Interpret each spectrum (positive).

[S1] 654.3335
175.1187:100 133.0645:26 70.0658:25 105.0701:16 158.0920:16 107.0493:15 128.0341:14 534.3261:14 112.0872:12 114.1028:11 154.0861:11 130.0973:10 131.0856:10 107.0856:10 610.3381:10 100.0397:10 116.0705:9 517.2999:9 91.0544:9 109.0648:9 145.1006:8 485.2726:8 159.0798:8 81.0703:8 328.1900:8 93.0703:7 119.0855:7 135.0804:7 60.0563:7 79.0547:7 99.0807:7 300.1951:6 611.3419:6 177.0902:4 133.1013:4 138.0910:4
By mass alone: 131.0856 C10H11+, 130.0973 C5H12N3O+, 128.0341 C5H6NO3+, 119.0855 C9H11+, 116.0705 C5H10NO2+, 114.1028 C5H12N3+, 112.0872 C5H10N3+, 107.0856 C8H11+, 107.0493 C7H7O+, 105.0701 C8H9+, 100.0397 C4H6NO2+, 99.0807 C6H11O+, 93.0703 C7H9+, 91.0544 C7H7+, 81.0703 C6H9+, 79.0547 C6H7+, 70.0658 C4H8N+. Commonly read as 70.0658 (proline immonium), though other structures fit. Candidate ion formulas, none certain: C30H48N5O11+ (score 0.08, explains 91%). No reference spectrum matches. Elutes at 10.3 min.

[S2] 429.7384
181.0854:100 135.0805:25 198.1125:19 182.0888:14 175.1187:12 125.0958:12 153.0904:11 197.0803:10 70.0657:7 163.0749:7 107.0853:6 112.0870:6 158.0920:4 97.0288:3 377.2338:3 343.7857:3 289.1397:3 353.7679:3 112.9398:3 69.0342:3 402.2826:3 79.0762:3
By mass alone: 112.0870 C5H10N3+, 107.0853 C8H11+, 70.0657 C4H8N+. No formula scored well. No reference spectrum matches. Elutes at 10.5 min.

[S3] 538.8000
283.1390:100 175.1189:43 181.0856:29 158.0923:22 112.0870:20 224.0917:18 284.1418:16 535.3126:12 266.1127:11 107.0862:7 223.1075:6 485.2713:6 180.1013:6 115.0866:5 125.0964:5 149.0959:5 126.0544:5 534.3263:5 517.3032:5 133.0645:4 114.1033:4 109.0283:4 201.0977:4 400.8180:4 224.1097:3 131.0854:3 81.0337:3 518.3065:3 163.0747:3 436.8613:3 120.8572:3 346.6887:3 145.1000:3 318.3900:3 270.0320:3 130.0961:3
By mass alone: 158.0923 C6H12N3O2+, 115.0866 C5H11N2O+, 112.0870 C5H10N3+, 107.0862 C8H11+. No formula scored well. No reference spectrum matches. Elutes at 10.1 min.

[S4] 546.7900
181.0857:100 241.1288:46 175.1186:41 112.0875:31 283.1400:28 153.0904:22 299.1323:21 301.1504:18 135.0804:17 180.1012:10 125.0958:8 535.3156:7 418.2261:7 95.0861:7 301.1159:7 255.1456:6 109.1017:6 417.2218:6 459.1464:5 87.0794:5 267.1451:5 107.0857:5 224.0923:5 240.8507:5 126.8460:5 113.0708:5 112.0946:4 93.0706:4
By mass alone: 109.1017 C8H13+, 107.0857 C8H11+, 95.0861 C7H11+. No formula scored well. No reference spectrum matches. Elutes at 10.3 min.

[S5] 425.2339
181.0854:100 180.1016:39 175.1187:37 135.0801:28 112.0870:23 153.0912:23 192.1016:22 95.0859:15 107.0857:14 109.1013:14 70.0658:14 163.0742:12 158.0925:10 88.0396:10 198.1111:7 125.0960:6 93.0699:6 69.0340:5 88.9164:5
By mass alone: 158.0925 C6H12N3O2+, 112.0870 C5H10N3+, 109.1013 C8H13+, 107.0857 C8H11+, 95.0859 C7H11+, 93.0699 C7H9+, 88.0396 C3H6NO2+, 70.0658 C4H8N+, 69.0340 C4H5O+. No formula scored well. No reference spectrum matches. Elutes at 10.1 min.

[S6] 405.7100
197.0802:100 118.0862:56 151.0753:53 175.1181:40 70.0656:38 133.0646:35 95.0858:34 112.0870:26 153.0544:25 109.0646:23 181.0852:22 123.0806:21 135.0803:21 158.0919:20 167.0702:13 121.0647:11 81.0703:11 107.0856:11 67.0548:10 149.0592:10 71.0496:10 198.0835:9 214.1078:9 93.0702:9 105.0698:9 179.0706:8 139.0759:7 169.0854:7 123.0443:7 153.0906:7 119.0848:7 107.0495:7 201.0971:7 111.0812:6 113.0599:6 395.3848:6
By mass alone: 123.0806 C8H11O+, 123.0443 C7H7O2+, 118.0862 C5H12NO2+, 113.0599 C6H9O2+, 112.0870 C5H10N3+, 111.0812 C7H11O+, 107.0856 C8H11+, 107.0495 C7H7O+, 105.0698 C8H9+, 95.0858 C7H11+, 93.0702 C7H9+, 81.0703 C6H9+, 71.0496 C4H7O+, 70.0656 C4H8N+, 67.0548 C5H7+. Commonly read as 70.0656 (proline immonium), though other structures fit. No formula scored well. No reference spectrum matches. Elutes at 10.1 min.

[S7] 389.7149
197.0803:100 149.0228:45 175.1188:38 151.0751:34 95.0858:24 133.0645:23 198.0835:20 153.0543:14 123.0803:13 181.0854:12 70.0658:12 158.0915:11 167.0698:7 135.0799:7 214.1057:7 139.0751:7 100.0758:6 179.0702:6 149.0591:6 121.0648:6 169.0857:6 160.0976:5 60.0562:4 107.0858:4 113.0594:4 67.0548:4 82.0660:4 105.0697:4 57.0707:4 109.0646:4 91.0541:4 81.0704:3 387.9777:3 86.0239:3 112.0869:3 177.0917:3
By mass alone: 160.0976 C7H14NO3+, 95.0858 C7H11+, 70.0658 C4H8N+. No formula scored well. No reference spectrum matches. Elutes at 10.5 min.

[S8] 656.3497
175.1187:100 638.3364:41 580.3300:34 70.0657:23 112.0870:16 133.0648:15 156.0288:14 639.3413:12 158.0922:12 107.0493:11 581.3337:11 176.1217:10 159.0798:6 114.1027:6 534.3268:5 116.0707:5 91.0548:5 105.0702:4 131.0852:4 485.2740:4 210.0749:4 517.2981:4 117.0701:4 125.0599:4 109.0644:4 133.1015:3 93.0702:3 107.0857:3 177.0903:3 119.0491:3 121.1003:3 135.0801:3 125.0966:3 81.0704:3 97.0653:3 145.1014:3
By mass alone: 158.0922 C6H12N3O2+, 116.0707 C5H10NO2+, 114.1027 C5H12N3+, 112.0870 C5H10N3+, 107.0493 C7H7O+, 70.0657 C4H8N+. Commonly read as 70.0657 (proline immonium), though other structures fit. No formula scored well. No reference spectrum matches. Elutes at 10.2 min.

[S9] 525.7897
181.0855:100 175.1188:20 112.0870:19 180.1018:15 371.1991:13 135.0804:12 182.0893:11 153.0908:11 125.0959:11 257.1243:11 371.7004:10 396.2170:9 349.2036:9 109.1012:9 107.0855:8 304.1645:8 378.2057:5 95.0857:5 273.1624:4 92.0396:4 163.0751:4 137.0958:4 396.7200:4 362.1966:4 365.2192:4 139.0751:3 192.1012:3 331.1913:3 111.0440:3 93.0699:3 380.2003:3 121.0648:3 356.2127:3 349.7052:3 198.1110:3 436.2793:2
By mass alone: 112.0870 C5H10N3+, 109.1012 C8H13+, 107.0855 C8H11+. No formula scored well. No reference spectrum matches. Elutes at 10.4 min.

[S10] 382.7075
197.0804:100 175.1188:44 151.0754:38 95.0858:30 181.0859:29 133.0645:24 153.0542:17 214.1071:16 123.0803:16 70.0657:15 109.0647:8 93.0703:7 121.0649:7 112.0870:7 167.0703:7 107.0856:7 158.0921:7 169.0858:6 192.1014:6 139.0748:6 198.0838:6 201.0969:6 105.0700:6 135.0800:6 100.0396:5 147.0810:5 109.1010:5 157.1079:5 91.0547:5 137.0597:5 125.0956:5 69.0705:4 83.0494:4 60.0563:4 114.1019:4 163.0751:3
By mass alone: 158.0921 C6H12N3O2+, 112.0870 C5H10N3+, 107.0856 C8H11+, 105.0700 C8H9+, 100.0396 C4H6NO2+, 95.0858 C7H11+, 93.0703 C7H9+, 70.0657 C4H8N+. Commonly read as 70.0657 (proline immonium), though other structures fit. No formula scored well. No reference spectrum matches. Elutes at 10.2 min.

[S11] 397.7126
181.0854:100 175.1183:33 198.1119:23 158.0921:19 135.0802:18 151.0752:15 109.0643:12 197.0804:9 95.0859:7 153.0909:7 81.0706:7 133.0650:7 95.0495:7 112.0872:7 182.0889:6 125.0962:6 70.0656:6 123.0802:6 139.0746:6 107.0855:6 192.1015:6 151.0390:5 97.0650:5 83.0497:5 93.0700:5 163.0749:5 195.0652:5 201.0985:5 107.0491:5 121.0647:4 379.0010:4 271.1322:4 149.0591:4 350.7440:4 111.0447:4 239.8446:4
By mass alone: 158.0921 C6H12N3O2+, 112.0872 C5H10N3+, 107.0855 C8H11+, 95.0859 C7H11+, 95.0495 C6H7O+, 81.0706 C6H9+, 70.0656 C4H8N+. No formula scored well. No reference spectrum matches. Elutes at 10.4 min.

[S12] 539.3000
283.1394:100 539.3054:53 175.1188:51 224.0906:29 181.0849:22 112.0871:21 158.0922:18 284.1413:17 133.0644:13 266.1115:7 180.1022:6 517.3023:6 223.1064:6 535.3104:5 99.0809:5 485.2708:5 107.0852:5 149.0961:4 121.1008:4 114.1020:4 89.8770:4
By mass alone: 158.0922 C6H12N3O2+, 112.0871 C5H10N3+. No formula scored well. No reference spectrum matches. Elutes at 10.1 min.

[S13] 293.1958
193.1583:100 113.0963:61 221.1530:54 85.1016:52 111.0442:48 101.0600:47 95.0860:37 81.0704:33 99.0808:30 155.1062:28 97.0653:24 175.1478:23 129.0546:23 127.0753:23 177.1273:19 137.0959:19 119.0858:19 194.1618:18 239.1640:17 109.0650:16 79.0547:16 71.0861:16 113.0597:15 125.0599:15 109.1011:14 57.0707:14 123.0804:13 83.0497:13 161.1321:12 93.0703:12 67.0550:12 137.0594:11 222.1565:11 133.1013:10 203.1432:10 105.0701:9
Tentative composition C14H29O6+. Elutes at 10.4 min.
Peak assignments: m/z 57.0707 C4H9+ | m/z 67.0550 C5H7+ | m/z 71.0861 C5H11+ | m/z 79.0547 C6H7+ | m/z 81.0704 C6H9+ | m/z 83.0497 C5H7O+ | m/z 85.1016 C6H13+ | m/z 93.0703 C7H9+ | m/z 95.0860 C7H11+ | m/z 97.0653 C6H9O+ | m/z 99.0808 C6H11O+ | m/z 101.0600 C5H9O2+ | m/z 105.0701 C8H9+ | m/z 109.0650 C7H9O+ | m/z 109.1011 C8H13+ | m/z 111.0442 C6H7O2+ | m/z 113.0597 C6H9O2+ | m/z 113.0963 C7H13O+ | m/z 119.0858 C9H11+ | m/z 123.0804 C8H11O+ | m/z 125.0599 C7H9O2+ | m/z 127.0753 C7H11O2+ | m/z 129.0546 C6H9O3+ | m/z 133.1013 C10H13+ | m/z 137.0594 C8H9O2+ | m/z 137.0959 C9H13O+ | m/z 155.1062 C9H15O2+ | m/z 161.1321 C12H17+ | m/z 175.1478 C13H19+ | m/z 177.1273 C12H17O+ | m/z 193.1583 C13H21O+ | m/z 203.1432 C14H19O+ (H10O5 lost) | m/z 239.1640 C14H23O3+ (3 H2O lost)

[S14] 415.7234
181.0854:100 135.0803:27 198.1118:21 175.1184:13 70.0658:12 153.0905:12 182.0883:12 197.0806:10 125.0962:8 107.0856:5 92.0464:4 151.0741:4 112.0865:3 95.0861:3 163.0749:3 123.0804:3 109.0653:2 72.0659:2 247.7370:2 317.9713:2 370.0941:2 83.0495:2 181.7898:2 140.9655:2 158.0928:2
By mass alone: 107.0856 C8H11+, 70.0658 C4H8N+. No formula scored well. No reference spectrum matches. Elutes at 10.4 min.

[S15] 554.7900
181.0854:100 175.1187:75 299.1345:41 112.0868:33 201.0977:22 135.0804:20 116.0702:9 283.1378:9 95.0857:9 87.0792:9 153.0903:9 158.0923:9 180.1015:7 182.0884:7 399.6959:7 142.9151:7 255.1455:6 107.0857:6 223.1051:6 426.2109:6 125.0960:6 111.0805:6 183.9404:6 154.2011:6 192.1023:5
By mass alone: 158.0923 C6H12N3O2+, 116.0702 C5H10NO2+, 112.0868 C5H10N3+, 107.0857 C8H11+, 95.0857 C7H11+. No formula scored well. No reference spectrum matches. Elutes at 10.3 min.

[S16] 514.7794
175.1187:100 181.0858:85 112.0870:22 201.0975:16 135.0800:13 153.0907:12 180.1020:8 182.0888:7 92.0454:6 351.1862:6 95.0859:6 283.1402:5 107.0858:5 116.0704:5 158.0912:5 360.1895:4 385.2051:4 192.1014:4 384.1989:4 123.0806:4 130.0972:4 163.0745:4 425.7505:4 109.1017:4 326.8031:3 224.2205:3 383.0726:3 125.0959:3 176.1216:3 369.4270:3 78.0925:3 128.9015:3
By mass alone: 112.0870 C5H10N3+, 107.0858 C8H11+, 95.0859 C7H11+. No formula scored well. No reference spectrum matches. Elutes at 10.2 min.

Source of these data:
Instrument: Q Exactive
Preparation in this study: Purified compounds analysed on a Q Exactive mass spectrometer.
Method: Q Exactive
Run type: standard
Study: Theonella swinhoei standards
